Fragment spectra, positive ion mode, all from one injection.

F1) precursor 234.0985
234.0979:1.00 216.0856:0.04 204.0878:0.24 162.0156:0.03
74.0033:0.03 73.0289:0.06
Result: Ion C10H12N5O2+, likely [M+H]+ of C10H11N5O2; structure open. It comes off at 1.9 min.
Peak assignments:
- m/z 73.0289 C3H5O2+
- m/z 204.0878 C9H10N5O+ (CH2O lost)
- m/z 234.0979 precursor
Candidates, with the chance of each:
- Cc1ncc(C=Nc2ncn[nH]2)c(CO)c1O as [M+H]+ 0.07
- Cn1c(N)nnc1Nc1cccc2c1OCO2 as [M+H]+ 0.04
- Nc1ncnc2c(C3OC(CO)CC3O)[nH]nc12 as [M+H-H2O]+ 0.04
- something else 0.85

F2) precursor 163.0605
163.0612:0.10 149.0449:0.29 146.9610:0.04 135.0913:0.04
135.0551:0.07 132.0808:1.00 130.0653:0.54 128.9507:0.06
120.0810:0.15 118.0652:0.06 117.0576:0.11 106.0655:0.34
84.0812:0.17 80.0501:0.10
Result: Reads as siloxane background ion. This scan alone may not settle the call. It comes off at 0.8 min.

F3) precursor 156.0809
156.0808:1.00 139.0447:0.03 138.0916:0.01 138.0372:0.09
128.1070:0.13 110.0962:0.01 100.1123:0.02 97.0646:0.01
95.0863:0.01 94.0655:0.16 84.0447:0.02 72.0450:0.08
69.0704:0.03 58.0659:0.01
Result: No confident match or formula. It comes off at 2.5 min.

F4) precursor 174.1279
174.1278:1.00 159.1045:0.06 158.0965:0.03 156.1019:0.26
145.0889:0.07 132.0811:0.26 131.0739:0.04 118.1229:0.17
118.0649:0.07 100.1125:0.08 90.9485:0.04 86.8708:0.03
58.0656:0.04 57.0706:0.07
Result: Tentatively 2,2,4-Trimethyl-1,2-dihydroquinoline, CC1=CC(C)(C)Nc2ccccc21 (C12H15N, [M+H]+). It comes off at 2.3 min.
Peak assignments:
- m/z 57.0706 C4H9+
- m/z 58.0656 C3H8N+
- m/z 118.0649 C8H8N+ (C4H8 lost)
- m/z 131.0739 C9H9N+•
- m/z 132.0811 C9H10N+ (C3H6 lost)
- m/z 145.0889 C10H11N+•
- m/z 158.0965 C11H12N+ (CH4 lost)
- m/z 159.1045 C11H13N+•
- m/z 174.1278 precursor
Candidates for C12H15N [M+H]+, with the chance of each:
- 2,2,4-Trimethyl-1,2-dihydroquinoline, CC1=CC(C)(C)Nc2ccccc21 0.57
- 3-(2-methylpropyl)-1H-indole, CC(C)Cc1c[nH]c2ccccc12 0.07
- 3-butyl-1H-indole, CCCCc1c[nH]c2ccccc12 0.04
- something else 0.32

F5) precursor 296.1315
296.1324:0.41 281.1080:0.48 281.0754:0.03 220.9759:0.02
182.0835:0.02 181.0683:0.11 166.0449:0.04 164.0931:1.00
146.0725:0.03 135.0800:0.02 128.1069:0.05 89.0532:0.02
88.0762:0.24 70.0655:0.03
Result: Ion C15H22NO3S+, likely [M+H]+ of C15H21NO3S; structure open. It comes off at 1.8 min.

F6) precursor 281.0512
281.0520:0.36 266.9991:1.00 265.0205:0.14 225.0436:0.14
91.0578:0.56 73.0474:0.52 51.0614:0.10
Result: Reads as siloxane background ion. It comes off at 2.8 min.

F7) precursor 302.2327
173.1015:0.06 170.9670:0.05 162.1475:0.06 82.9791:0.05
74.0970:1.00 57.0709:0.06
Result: Tentative composition C16H32NO4+. It comes off at 2.8 min.
Peak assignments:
- m/z 57.0709 C4H9+
- m/z 74.0970 C4H12N+
Candidates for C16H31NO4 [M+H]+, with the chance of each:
- N-butyl-2-(6-methoxy-6-pentyldioxan-3-yl)acetamide, CCCCCC1(OC)CCC(CC(=O)NCCCC)OO1 0.09
- N,N-diethyl-2-(6-methoxy-6-pentyldioxan-3-yl)acetamide, CCCCCC1(OC)CCC(CC(=O)N(CC)CC)OO1 0.05
- something else 0.86

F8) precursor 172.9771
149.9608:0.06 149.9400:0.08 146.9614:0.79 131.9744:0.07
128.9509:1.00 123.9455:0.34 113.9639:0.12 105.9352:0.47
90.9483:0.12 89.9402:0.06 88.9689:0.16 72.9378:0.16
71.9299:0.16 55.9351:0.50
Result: Reads as inorganic or metal-containing ion. It comes off at 0.7 min.

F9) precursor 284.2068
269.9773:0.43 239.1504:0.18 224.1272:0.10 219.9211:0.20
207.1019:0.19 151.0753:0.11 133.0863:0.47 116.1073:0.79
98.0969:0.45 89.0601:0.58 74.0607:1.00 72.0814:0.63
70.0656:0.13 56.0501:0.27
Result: Tentative composition C12H30NO6+. This spectrum alone may not be enough to confirm it. It comes off at 1.8 min.
Peak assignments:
- m/z 89.0601 C4H9O2+
- m/z 133.0863 C6H13O3+
- m/z 151.0753 C9H11O2+

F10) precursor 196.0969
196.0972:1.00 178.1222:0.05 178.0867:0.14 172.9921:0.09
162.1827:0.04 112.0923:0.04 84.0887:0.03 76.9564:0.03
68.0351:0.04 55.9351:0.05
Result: Ion C10H14NO3+, likely [M+H]+ of C10H13NO3; structure open. It comes off at 1.9 min.

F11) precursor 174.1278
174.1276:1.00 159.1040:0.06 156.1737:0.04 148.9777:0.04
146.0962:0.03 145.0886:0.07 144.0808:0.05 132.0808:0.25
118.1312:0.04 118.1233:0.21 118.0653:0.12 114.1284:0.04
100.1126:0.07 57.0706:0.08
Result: Tentatively 2,2,4-Trimethyl-1,2-dihydroquinoline, CC1=CC(C)(C)Nc2ccccc21 (C12H15N, [M+H]+). It comes off at 1.7 min.
Peak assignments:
- m/z 57.0706 C4H9+
- m/z 118.0653 C8H8N+ (C4H8 lost)
- m/z 132.0808 C9H10N+ (C3H6 lost)
- m/z 144.0808 C10H10N+ (C2H6 lost)
- m/z 145.0886 C10H11N+•
- m/z 146.0962 C10H12N+ (C2H4 lost)
- m/z 159.1040 C11H13N+•
- m/z 174.1276 precursor
Candidates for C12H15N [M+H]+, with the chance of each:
- 2,2,4-Trimethyl-1,2-dihydroquinoline, CC1=CC(C)(C)Nc2ccccc21 0.57
- 3-(2-methylpropyl)-1H-indole, CC(C)Cc1c[nH]c2ccccc12 0.07
- 3-butyl-1H-indole, CCCCc1c[nH]c2ccccc12 0.04
- something else 0.32

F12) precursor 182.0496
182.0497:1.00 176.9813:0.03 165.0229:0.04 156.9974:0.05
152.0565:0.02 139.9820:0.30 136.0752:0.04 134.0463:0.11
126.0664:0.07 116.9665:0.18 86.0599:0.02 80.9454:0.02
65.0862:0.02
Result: Composition C6H8N5S+; not identified further. It comes off at 1.7 min.

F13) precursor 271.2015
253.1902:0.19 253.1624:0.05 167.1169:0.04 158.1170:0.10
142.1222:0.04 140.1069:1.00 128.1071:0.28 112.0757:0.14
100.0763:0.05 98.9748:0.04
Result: Ion C14H27N2O3+, likely [M+H]+ of C14H26N2O3; structure open. It comes off at 0.8 min.
Peak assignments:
- m/z 100.0763 C5H10NO+
- m/z 112.0757 C6H10NO+
- m/z 128.1071 C7H14NO+
- m/z 140.1069 C8H14NO+
- m/z 142.1222 C8H16NO+
- m/z 158.1170 C8H16NO2+

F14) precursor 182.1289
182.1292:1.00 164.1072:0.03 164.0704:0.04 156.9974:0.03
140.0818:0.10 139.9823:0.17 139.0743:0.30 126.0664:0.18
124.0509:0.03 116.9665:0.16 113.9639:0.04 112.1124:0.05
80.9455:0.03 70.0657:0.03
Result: Ion C9H16N3O+, likely [M+H]+ of C9H15N3O; structure open. It comes off at 2.7 min.
Peak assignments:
- m/z 70.0657 C4H8N+
- m/z 112.1124 C7H14N+ (C2H2N2O lost)
- m/z 124.0509 C5H6N3O+ (C4H10 lost)
- m/z 126.0664 C5H8N3O+ (C4H8 lost)
- m/z 139.0743 C6H9N3O+•
- m/z 140.0818 C6H10N3O+ (C3H6 lost)
- m/z 182.1292 precursor

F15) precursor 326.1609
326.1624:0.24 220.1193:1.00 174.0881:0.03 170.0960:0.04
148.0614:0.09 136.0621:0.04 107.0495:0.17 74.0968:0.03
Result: Tentative composition C17H20N5O2+. It comes off at 2.0 min.
Peak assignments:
- m/z 107.0495 C7H7O+
- m/z 148.0614 C6H6N5+
- m/z 220.1193 C10H14N5O+
- m/z 326.1624 precursor
Candidates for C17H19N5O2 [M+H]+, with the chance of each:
- 4-[[[9-(oxan-2-yl)purin-6-yl]amino]methyl]phenol, Oc1ccc(CNc2ncnc3c2ncn3C2CCCCO2)cc1 0.43
- 2-[[[9-(oxan-2-yl)purin-6-yl]amino]methyl]phenol, Oc1ccccc1CNc1ncnc2c1ncn2C1CCCCO1 0.03
- something else 0.54

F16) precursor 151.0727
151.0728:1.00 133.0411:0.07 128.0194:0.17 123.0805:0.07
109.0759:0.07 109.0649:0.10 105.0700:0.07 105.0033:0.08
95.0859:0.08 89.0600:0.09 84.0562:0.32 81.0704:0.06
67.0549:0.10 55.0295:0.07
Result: Low-mass fragments fit 109.0759 C6H9N2+, 109.0649 C7H9O+, 95.0859 C7H11+, 89.0600 C4H9O2+, 81.0704 C6H9+. It comes off at 1.9 min.

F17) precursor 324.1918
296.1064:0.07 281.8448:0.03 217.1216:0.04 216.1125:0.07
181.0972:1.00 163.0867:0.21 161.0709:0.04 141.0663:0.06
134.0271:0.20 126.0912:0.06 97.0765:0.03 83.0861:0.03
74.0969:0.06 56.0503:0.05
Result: Tentative formulas, best first: C16H26N3O4+ (score 0.83, explains 60%). Top candidate: [M+H]+ of C16H25N3O4. Assuming C16H26N3O4+: peaks explained: 181.0972 C9H13N2O2+, 163.0867 C9H11N2O+, 141.0663 C6H9N2O2+, 126.0912 C7H12NO+, 74.0969 C4H12N+, 56.0503 C3H6N+. It comes off at 2.8 min.

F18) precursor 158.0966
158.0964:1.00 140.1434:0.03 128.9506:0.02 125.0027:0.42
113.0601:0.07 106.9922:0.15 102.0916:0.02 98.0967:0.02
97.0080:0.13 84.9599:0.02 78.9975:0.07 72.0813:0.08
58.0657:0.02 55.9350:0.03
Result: Not annotated. It comes off at 0.7 min.

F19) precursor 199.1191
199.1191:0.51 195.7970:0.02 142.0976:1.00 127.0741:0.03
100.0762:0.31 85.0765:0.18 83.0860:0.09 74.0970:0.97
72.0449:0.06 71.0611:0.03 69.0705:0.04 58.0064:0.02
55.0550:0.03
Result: Tentatively Mebicar, CN1C(=O)N(C)C2C1N(C)C(=O)N2C (C8H14N4O2, [M+H]+). It comes off at 1.5 min.
Peak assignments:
- m/z 72.0449 C3H6NO+
- m/z 74.0970 C4H12N+
- m/z 83.0860 C6H11+
- m/z 85.0765 C4H9N2+
- m/z 100.0762 C5H10NO+ (C3H5N3O lost)
- m/z 142.0976 C6H12N3O+ (C2H3NO lost)
- m/z 199.1191 precursor
Candidates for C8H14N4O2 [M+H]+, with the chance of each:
- Mebicar, CN1C(=O)N(C)C2C1N(C)C(=O)N2C 0.69
- something else 0.31

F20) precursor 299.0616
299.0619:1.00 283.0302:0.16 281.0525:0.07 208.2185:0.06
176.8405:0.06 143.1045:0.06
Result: Tentative composition C12H16N2O3PS+. This scan alone may not settle the call. It comes off at 1.9 min.

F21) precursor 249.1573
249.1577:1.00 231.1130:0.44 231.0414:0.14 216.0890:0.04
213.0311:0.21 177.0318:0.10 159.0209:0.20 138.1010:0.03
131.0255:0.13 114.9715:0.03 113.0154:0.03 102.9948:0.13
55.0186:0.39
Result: Composition C12H22N2NaO2+; not identified further. This ion alone may not settle the call. It comes off at 1.9 min.

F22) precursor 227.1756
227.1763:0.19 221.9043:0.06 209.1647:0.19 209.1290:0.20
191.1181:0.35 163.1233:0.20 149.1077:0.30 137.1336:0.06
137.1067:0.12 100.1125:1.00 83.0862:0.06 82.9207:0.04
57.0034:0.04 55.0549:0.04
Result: Tentative composition C12H23N2O2+. It comes off at 2.3 min.
Peak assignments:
- m/z 55.0549 C4H7+
- m/z 83.0862 C6H11+
- m/z 100.1125 C6H14N+
- m/z 137.1067 C8H13N2+ (C4H10O2 lost)
- m/z 137.1336 C10H17+ (C2H6N2O2 lost)
- m/z 149.1077 C9H13N2+ (C3H10O2 lost)
- m/z 163.1233 C10H15N2+ (C2H8O2 lost)
- m/z 209.1647 C12H21N2O+ (H2O lost)
- m/z 227.1763 precursor

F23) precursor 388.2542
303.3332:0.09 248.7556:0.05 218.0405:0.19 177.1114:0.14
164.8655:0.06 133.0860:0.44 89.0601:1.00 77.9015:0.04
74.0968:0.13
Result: [M+NH4]+ of C16H34O9, probably Octaethylene glycol, OCCOCCOCCOCCOCCOCCOCCOCCO. Class: Organooxygen compounds. It comes off at 2.9 min.
Peak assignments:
- m/z 89.0601 C4H9O2+
- m/z 133.0860 C6H13O3+
- m/z 177.1114 C8H17O4+
Candidates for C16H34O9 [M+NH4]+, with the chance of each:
- Octaethylene glycol, OCCOCCOCCOCCOCCOCCOCCOCCO 0.88
- something else 0.12

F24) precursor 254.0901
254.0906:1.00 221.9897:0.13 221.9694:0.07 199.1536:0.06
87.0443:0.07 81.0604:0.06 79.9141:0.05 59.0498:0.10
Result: Composition C12H13N3NaO2+; not identified further. This ion alone may not settle the call. It comes off at 2.5 min.

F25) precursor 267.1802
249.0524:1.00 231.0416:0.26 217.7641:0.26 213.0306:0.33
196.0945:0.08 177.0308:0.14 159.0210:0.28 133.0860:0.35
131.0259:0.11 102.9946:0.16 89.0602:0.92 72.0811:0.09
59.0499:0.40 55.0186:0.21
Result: Ion C12H27O6+, likely [M+H]+ of C12H26O6; structure open. Much of the strong signal is not assigned to this ion. It comes off at 2.8 min.

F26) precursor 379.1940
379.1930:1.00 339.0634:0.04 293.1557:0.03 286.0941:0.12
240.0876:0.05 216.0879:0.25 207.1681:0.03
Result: Composition C15H32NaO9+; not identified further. This ion alone may not settle the call. It comes off at 2.2 min.

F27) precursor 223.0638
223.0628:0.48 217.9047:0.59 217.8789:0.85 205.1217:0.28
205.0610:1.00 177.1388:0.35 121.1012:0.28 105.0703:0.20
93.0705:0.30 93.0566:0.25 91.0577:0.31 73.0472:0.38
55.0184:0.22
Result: Low-mass fragments fit 105.0703 C8H9+. It comes off at 2.8 min.

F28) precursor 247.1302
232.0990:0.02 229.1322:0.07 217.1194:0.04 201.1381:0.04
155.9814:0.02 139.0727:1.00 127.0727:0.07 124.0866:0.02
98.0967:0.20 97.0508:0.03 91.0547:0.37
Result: Low-mass fragments fit 98.0967 C6H12N+, 91.0547 C7H7+. It comes off at 2.5 min.

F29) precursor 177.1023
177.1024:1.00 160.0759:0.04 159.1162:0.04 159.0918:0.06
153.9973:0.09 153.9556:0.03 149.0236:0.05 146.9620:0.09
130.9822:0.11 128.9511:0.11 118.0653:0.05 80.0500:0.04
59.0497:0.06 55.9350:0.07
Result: Ion C10H13N2O+, likely [M+H]+ of C10H12N2O; structure open. It comes off at 0.9 min.

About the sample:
Source given for the study: environmental samples
Mass spectrometer: Q Exactive HF
Preparation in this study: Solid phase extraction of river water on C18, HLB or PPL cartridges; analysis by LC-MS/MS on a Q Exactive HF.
Study design: Comparison of three solid phase extraction sorbents (C18, HLB, PPL) for extracting dissolved organic matter from river water for non-targeted LC-MS/MS. Two water types (RH2O and aH2O) were extracted with each sorbent, alongside blanks and a QC mix.
This injection: extract: C18 solid phase extraction; material: river water dissolved organic matter
Study: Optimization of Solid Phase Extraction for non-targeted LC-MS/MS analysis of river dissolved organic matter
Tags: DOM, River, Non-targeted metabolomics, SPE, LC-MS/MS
